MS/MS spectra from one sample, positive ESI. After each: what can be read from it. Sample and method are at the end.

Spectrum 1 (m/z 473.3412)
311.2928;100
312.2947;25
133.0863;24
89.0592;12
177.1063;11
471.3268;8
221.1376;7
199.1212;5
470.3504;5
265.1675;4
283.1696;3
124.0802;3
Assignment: Low-mass fragments fit 133.0863 C6H13O3+, 89.0592 C4H9O2+. Commonly read as 133.0863 (polyethylene glycol unit), though other structures fit. No confident formula. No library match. Retention time: 7.9 min.

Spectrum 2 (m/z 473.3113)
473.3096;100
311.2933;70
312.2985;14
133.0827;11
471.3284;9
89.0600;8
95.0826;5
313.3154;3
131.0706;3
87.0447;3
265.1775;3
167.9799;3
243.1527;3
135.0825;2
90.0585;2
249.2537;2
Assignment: Tentative composition C25H45O8+. A better scan would help confirm this. Retention time: 7.9 min.
Peaks:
  473.3096 = C25H45O8+ precursor
  311.2933 = C20H39O2+ loss of C5H6O6
  131.0706 = C6H11O3+
  89.0600 = C4H9O2+
  87.0447 = C4H7O2+

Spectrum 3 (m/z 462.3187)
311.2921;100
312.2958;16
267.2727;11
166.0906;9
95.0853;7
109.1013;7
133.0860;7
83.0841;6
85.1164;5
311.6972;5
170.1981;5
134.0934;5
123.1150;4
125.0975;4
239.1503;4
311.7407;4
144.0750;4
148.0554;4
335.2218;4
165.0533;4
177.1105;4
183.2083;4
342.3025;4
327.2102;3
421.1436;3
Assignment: Tentative composition C27H44NO5+. A better scan would help confirm this. Retention time: 7.9 min.
Possible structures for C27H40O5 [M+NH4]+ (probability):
  10% CC1CCC2(OC1)OC1CC3C4CCC5CC(O)CCC5(C)C4C(=O)C(=O)C3(C)C1C2C
  8% CC1COC2(OC3CC4C5CCC6CC(O)CCC6(C)C5CC(=O)C4(C)C3C2C)C(=O)C1
  5% Nummularogenin, CC1CCC2(OC1)OC1CC3C4CCC5CC(O)C(=O)CC5(C)C4CC(=O)C3(C)C1C2C
  5% Kammogenin, CC1CCC2(OC1)OC1CC3C4CC=C5CC(O)C(O)CC5(C)C4CC(=O)C3(C)C1C2C
  72% none of these
Peaks:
  311.2921 = C20H39O2+ loss of C7H5NO3
  109.1013 = C8H13+
  95.0853 = C7H11+

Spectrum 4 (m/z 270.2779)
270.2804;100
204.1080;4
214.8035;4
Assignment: Tentative composition C17H36NO+. A better scan would help confirm this. Retention time: 8.0 min.

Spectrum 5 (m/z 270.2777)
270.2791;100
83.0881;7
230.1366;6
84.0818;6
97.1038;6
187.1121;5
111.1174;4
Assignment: Ion formula C17H36NO+; adduct and structure open. A better scan would help confirm this. Retention time: 8.0 min.

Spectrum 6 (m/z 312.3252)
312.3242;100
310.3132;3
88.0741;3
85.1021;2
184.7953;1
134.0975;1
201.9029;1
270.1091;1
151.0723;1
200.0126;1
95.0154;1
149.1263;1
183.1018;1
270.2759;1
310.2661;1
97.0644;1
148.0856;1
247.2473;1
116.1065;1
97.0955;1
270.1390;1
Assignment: Ion formula C20H42NO+; adduct and structure open. A better scan would help confirm this. Retention time: 8.0 min.

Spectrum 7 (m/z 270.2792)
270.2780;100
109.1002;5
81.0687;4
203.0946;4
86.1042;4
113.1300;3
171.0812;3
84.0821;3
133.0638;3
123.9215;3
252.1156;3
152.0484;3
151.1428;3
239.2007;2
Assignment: Tentative composition C17H36NO+. Retention time: 8.1 min.

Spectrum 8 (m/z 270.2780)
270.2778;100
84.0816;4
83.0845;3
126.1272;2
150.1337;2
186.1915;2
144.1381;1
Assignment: Tentative composition C17H36NO+. Retention time: 8.1 min.
Peaks:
  270.2778 = C17H36NO+ precursor
  144.1381 = C8H18NO+ loss of C9H18
  126.1272 = C8H16N+ loss of C9H20O
  84.0816 = C5H10N+ loss of C12H26O
  83.0845 = C6H11+ loss of C11H25NO

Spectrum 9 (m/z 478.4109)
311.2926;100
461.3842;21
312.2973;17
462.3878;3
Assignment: Ion formula C26H56NO6+; adduct and structure open. Much of the strong signal is not assigned to this ion. Retention time: 8.1 min.

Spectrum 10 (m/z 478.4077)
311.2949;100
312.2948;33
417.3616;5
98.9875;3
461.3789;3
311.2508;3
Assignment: Ion formula C26H56NO6+; adduct and structure open. Much of the strong signal is not assigned to this ion. Retention time: 8.2 min.

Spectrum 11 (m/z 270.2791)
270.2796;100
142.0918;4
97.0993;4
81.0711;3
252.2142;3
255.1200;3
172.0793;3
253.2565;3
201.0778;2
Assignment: Tentative composition C17H36NO+. A better scan would help confirm this. Retention time: 8.2 min.

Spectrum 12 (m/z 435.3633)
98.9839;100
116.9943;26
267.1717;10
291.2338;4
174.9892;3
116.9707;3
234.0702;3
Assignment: [M+H]+ of C24H51O4P; best candidate, uncertain: Tris(2-ethylhexyl)phosphate, CCCCC(CC)COP(=O)(OCC(CC)CCCC)OCC(CC)CCCC. Likely class: Organic phosphoric acids and derivatives. Retention time: 8.2 min.
Possible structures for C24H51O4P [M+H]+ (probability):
  67% Tris(2-ethylhexyl)phosphate, CCCCC(CC)COP(=O)(OCC(CC)CCCC)OCC(CC)CCCC
  5% dodecyl dihexyl phosphate, CCCCCCCCCCCCOP(=O)(OCCCCCC)OCCCCCC
  28% none of these
Peaks:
  267.1717 = C12H28O4P+ loss of C12H24
  98.9839 = H4O4P+

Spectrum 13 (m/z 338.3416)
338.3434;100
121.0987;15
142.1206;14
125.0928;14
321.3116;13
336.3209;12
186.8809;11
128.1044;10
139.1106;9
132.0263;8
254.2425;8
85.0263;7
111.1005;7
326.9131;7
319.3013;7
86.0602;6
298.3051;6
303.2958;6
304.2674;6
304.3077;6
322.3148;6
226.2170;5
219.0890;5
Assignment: Likely formula C22H43NO ([M+H]+, ion C22H44NO+). Retention time: 8.3 min.

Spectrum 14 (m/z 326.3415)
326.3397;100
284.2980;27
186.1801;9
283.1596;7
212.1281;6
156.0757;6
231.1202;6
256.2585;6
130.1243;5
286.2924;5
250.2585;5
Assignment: Tentative composition C21H44NO+. Retention time: 8.3 min.

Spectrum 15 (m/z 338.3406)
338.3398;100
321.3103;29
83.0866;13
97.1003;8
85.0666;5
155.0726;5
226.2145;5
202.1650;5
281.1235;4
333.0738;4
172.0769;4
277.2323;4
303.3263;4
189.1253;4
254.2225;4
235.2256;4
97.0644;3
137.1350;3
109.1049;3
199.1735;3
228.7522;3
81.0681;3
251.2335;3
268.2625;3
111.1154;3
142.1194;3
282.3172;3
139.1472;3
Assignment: Tentative composition C22H44NO+. Retention time: 8.3 min.

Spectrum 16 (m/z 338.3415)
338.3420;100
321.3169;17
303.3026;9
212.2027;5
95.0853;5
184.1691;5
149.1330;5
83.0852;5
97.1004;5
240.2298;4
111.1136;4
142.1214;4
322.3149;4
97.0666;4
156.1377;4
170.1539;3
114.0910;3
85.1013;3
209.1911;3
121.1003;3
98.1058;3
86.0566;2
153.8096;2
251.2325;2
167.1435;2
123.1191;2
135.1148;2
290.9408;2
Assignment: Tentatively the lipid FA 22:1 amide (C22H43NO, [M+H]+). Retention time: 8.3 min.

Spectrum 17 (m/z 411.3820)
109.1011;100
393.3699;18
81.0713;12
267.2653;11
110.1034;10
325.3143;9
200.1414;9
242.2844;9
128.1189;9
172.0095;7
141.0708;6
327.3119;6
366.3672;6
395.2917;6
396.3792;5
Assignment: Ion formula C26H51O3+; adduct and structure open. A better scan would help confirm this. Retention time: 8.3 min.
Peaks:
  393.3699 = C26H49O2+ loss of H2O
  109.1011 = C8H13+

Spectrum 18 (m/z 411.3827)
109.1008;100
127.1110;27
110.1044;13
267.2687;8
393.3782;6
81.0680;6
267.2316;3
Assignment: Ion formula C26H51O3+; adduct and structure open. A better scan would help confirm this. Retention time: 8.3 min.
Possible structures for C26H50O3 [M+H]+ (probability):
  13% 4-(oxolan-2-yl)butan-2-yl octadecanoate, CCCCCCCCCCCCCCCCCC(=O)OC(C)CCC1CCCO1
  4% 6-(oxiran-2-yl)hexyl octadecanoate, CCCCCCCCCCCCCCCCCC(=O)OCCCCCCC1CO1
  83% none of these
Peaks:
  267.2687 = C18H35O+ loss of C8H16O2
  127.1110 = C8H15O+
  109.1008 = C8H13+

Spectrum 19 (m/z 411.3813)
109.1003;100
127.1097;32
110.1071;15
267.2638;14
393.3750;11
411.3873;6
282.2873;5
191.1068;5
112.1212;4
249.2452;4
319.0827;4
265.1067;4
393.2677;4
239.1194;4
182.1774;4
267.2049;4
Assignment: Likely formula C26H50O3 ([M+H]+, ion C26H51O3+). A better scan would help confirm this. Retention time: 8.4 min.
Peaks:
  411.3873 = C26H51O3+ precursor
  109.1003 = C8H13+

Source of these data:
Organism or sample type: Homo sapiens
Instrument: maXis
Study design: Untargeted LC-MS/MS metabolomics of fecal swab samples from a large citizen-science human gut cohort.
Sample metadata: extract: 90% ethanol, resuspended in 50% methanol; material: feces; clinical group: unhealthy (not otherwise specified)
Title: AmericanGut3K dataset
Keywords: Fecal
